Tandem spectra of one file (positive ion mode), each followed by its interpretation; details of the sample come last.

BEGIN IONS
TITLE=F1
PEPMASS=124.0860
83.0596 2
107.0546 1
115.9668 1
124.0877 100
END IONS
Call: Ion formula probably C6H10N3+. This scan alone may not settle the call. Eluted at 455 s.
Peaks:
- 124.0877: C6H10N3+ precursor
- 83.0596: C4H7N2+ (loss of C2H3N)

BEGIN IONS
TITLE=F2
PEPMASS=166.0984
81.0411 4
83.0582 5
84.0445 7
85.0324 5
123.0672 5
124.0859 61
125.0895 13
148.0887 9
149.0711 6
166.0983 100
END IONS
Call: C8H12N3O+; most likely C8H11N3O as [M+H]+. No structure assigned. This scan alone may not settle the call. Eluted at 437 s.
Candidates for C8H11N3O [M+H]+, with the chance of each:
- N-(2,5-dimethylpyrimidin-4-yl)acetamide, CC(=O)Nc1nc(C)ncc1C (in silico): 0.06
- CC(=O)Nc1cnc(C)nc1C (in silico): 0.03
- CC(=O)Nc1nc(C)cnc1C (in silico): 0.03
- something else: 0.88
Peaks:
- 166.0983: C8H12N3O+ precursor
- 149.0711: C8H9N2O+ (loss of NH3)
- 124.0859: C6H10N3+ (loss of C2H2O)
- 84.0445: C4H6NO+ (loss of C4H6N2)

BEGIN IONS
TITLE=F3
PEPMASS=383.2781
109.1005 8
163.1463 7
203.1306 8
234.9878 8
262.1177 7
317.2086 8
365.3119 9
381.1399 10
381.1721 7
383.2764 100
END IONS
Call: Ion formula probably C22H39O5+. This scan alone may not settle the call. Eluted at 434 s.

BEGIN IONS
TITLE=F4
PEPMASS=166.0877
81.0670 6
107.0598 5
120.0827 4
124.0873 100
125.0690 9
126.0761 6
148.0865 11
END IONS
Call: Ranked ion formulas (unconfirmed): C9H12NO2+ (score 0.18, explains 30%). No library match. Eluted at 433 s.

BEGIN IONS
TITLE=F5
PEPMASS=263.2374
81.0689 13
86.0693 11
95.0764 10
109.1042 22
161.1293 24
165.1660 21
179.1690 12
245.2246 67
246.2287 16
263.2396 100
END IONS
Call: Formula: undetermined. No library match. Eluted at 429 s.

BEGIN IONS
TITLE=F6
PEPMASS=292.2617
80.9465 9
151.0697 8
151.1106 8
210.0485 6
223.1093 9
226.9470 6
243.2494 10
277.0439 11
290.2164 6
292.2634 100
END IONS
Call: Ion formula probably C17H35NNaO+. Another ion of the same compound would help confirm this. Eluted at 448 s.

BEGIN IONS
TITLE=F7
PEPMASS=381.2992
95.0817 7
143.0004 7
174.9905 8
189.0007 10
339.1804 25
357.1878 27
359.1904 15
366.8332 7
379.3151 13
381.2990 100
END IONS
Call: Ion formula probably C23H41O4+. This scan alone may not settle the call. Eluted at 454 s.

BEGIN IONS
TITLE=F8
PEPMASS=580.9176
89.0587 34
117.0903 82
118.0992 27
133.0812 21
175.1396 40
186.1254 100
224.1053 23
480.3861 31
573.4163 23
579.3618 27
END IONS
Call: Fragments with one fitting formula: 89.0587 C4H9O2+. Possible markers: 89.0587 (polyethylene glycol unit). Formula: undetermined. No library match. Eluted at 421 s.

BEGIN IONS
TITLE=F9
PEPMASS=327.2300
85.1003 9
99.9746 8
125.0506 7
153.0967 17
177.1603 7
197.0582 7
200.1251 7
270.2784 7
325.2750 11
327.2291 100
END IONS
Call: Ion formula probably C22H31O2+. This scan alone may not settle the call. Eluted at 424 s.

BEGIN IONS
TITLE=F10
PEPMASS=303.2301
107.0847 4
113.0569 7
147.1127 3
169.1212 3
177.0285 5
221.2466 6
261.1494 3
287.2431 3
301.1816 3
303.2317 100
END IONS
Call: Ion formula probably C20H31O2+. This scan alone may not settle the call. Eluted at 427 s.

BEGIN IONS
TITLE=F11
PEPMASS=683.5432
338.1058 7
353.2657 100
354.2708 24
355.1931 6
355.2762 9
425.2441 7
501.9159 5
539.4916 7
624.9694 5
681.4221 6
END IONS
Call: Ion formula C38H76NaO8+; adduct and structure open. This scan alone may not settle the call. Eluted at 416 s.
Peaks:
- 353.2657: C19H38NaO4+

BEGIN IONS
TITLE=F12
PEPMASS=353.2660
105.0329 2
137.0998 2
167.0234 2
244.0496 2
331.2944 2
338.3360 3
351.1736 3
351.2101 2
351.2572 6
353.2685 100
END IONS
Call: Ion formula probably C21H37O4+. This scan alone may not settle the call. Eluted at 416 s.

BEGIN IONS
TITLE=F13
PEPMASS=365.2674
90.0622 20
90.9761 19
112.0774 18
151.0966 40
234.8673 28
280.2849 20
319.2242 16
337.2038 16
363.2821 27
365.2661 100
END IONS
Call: Ion formula probably C22H37O4+. This scan alone may not settle the call. Eluted at 427 s.

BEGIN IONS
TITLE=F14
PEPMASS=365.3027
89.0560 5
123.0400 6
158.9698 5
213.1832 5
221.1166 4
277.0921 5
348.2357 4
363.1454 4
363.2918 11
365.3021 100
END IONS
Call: Ion formula probably C23H41O3+. This scan alone may not settle the call. Eluted at 450 s.

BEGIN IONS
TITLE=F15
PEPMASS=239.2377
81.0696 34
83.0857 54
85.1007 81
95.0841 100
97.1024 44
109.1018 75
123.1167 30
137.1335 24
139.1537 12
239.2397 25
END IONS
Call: Ion formula C16H31O+; adduct and structure open. Eluted at 447 s.
Peaks:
- 239.2397: C16H31O+ precursor
- 137.1335: C10H17+
- 123.1167: C9H15+
- 109.1018: C8H13+
- 97.1024: C7H13+
- 85.1007: C6H13+
- 83.0857: C6H11+
- 81.0696: C6H9+

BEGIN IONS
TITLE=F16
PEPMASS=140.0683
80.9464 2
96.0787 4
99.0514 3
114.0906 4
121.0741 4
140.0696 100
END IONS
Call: Ion formula probably C5H11NNaO2+. Eluted at 448 s.

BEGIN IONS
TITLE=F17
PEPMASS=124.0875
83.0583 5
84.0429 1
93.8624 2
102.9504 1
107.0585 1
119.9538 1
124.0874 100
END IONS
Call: Ion formula probably C6H10N3+. This scan alone may not settle the call. Eluted at 459 s.

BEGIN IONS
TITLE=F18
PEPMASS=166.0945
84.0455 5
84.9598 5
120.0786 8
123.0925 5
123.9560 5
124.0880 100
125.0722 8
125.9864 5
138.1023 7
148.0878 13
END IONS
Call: Fragments with one fitting formula: 84.0455 C4H6NO+. Ranked ion formulas (unconfirmed): C6H13N3NaO+ (score 0.20, explains 49%). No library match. Eluted at 443 s.

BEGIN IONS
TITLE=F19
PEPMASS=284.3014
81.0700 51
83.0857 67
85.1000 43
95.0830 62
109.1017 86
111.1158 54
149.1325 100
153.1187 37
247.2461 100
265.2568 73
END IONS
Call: Fragments with one fitting formula: 83.0857 C6H11+, 81.0700 C6H9+. Formula: undetermined. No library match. Eluted at 457 s.

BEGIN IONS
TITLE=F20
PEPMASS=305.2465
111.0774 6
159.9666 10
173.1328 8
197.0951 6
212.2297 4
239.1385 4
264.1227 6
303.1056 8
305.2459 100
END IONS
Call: Ion formula probably C20H33O2+. This scan alone may not settle the call. Eluted at 453 s.

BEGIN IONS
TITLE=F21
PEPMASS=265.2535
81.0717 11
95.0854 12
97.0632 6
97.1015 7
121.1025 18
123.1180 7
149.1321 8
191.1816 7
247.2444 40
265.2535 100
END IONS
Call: Ion formula C18H33O+; adduct and structure open. This scan alone may not settle the call. Eluted at 454 s.

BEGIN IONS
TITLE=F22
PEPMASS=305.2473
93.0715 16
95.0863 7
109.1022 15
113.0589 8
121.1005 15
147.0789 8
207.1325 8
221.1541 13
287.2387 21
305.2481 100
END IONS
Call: Ion formula C20H33O2+; adduct and structure open. Eluted at 426 s.

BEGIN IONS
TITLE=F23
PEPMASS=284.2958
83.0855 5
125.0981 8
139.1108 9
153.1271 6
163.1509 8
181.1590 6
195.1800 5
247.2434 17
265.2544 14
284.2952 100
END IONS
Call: Ion formula probably C18H38NO+. Eluted at 455 s.

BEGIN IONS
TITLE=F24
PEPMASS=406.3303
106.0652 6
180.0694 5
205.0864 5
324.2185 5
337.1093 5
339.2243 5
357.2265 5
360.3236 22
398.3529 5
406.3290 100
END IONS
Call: Ion formula probably C25H44NO3+. This scan alone may not settle the call. Eluted at 455 s.

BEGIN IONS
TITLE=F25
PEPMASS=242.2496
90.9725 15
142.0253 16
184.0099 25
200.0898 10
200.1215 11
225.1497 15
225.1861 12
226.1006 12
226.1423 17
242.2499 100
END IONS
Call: Ion formula probably C15H32NO+. This scan alone may not settle the call. Eluted at 443 s.

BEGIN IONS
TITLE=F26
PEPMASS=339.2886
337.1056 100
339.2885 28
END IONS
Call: Ion formula probably C21H39O3+. This scan alone may not settle the call. Some main peaks are unassigned, so the spectrum may be mixed. Eluted at 443 s.

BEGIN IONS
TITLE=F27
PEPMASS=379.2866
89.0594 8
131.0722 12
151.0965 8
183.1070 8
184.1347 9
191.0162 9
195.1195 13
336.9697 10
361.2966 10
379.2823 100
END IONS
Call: Ion formula probably C23H39O4+. This scan alone may not settle the call. Eluted at 430 s.

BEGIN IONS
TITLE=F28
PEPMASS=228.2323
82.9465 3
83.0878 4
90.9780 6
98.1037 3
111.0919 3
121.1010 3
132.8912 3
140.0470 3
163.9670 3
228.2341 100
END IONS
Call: Ion formula probably C14H30NO+. This scan alone may not settle the call. Eluted at 424 s.

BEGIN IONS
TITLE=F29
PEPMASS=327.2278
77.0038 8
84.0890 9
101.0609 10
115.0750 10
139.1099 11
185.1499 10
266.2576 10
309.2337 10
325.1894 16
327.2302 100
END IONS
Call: Ion formula probably C20H32NaO2+. Another ion of the same compound would help confirm this. Eluted at 454 s.

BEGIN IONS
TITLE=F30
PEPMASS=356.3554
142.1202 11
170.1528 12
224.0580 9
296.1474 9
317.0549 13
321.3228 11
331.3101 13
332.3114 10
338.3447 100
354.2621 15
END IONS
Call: C22H46NO2+; most likely C22H45NO2 as [M+H]+. No structure assigned. This scan alone may not settle the call. Eluted at 419 s.
Peaks:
- 338.3447: C22H44NO+ (loss of H2O)
- 170.1528: C10H20NO+

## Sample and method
Species: Homo sapiens
Mass spectrometer: impact
Preparation in this study: Dry fecal swabs extracted with ethanol-water (9:1), internal standards sulfamethizole and sulfachloropyridazine; C18 reverse-phase UHPLC, Bruker Maxis Impact HD, ESI positive LC-MS/MS.
Extract: ethanol-water (9:1)
Method: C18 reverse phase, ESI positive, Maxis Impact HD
Clinical group: healthy
Material: feces
Time: day 0
Study: Malawi Legume Study
Accession: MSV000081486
